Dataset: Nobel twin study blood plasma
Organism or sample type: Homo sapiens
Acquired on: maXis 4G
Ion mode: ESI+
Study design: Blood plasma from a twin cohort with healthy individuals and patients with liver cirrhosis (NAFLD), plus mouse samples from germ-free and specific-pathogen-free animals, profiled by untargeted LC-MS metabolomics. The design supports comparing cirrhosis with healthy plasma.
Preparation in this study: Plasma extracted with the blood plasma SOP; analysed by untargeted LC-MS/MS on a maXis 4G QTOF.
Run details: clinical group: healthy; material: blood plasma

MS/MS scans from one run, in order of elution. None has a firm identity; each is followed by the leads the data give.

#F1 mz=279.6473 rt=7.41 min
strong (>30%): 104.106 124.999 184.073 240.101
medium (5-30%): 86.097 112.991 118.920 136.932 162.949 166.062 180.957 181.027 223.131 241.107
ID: No confident match or formula.

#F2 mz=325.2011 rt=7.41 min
strong (>30%): 209.117 [C12H17O3+] 237.113 [C13H17O4+] 269.137 [C14H21O5+]
medium (5-30%): 125.059 153.056 181.127 191.105 238.117 240.101 270.148 271.136 280.152 293.175 [C17H25O4+] 325.203 [C18H29O5+ (precursor)]
ID: Ion formula probably C18H29O5+. This spectrum alone may not be enough to confirm it.

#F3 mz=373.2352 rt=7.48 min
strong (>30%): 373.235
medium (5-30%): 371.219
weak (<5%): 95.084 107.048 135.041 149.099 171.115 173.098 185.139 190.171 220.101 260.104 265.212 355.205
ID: Ion formula probably C21H34NaO4+.

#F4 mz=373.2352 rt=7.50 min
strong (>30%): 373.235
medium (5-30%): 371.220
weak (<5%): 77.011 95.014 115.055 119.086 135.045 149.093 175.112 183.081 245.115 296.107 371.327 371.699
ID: Ion formula probably C21H34NaO4+.

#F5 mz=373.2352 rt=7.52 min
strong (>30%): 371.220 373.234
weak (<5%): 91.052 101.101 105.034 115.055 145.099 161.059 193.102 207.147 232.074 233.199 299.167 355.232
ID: Likely formula C21H34O4 ([M+Na]+, ion C21H34NaO4+).

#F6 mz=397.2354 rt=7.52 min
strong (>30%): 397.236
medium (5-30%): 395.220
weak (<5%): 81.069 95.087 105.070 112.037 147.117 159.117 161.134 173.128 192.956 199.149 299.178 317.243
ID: Ion formula probably C23H34NaO4+.

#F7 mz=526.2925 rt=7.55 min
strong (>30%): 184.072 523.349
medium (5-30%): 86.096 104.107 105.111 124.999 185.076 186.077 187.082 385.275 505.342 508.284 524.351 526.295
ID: Ion formula probably C27H45NO7P+. Much of the strong signal is not assigned to this ion.

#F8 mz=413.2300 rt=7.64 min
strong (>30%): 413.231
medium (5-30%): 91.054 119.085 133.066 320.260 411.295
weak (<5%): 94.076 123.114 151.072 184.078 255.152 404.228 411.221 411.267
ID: Ion formula probably C23H34NaO5+.

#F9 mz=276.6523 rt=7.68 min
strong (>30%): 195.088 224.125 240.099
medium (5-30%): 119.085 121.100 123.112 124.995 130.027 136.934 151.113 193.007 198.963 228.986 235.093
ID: Unknown.

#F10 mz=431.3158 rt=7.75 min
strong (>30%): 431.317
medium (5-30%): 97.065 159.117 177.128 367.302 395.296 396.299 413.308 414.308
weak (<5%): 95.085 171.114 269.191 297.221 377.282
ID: [M+H]+ of C27H42O4; best candidate, uncertain: CC(CCCC(C)C1CCC2C3C(O)CC4=CC(=O)CCC4(C)C3CCC12C)C(=O)O.

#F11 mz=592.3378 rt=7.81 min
strong (>30%): 104.108 533.262 [C27H43NaO7P+] 592.338 [C30H52NNaO7P+ (precursor)]
medium (5-30%): 93.033 [C6H5O+] 131.085 [C10H11+] 135.118 146.980 175.148 [C13H19+] 184.072 [C9H12O4+•] 240.101 [C15H14NO2+] 387.287 [C23H40NaO3+] 512.237 534.269 590.339
ID: Likely the lipid LPC 22:5 (C30H52NO7P, [M+Na]+).

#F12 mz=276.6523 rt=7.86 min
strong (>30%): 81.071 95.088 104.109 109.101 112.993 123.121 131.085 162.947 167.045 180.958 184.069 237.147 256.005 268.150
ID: No annotation.

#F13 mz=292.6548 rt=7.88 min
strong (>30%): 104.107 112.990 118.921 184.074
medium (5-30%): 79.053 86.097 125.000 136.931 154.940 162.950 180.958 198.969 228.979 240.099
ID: By mass alone: 86.097 C5H12N+.

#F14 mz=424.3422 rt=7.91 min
strong (>30%): 424.343 [C25H46NO4+ (precursor)]
medium (5-30%): 85.028 [C4H5O2+]
weak (<5%): 83.082 95.085 [C7H11+] 103.039 123.115 144.103 147.115 163.014 175.147 184.071 241.148 253.141 343.196
ID: Composition C25H46NO4+; not identified further. This scan alone may not settle the call.

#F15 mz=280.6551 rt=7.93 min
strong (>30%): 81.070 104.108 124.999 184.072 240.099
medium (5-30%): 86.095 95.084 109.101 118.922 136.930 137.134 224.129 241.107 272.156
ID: Reads as inorganic or metal-containing ion. This scan alone may not settle the call.
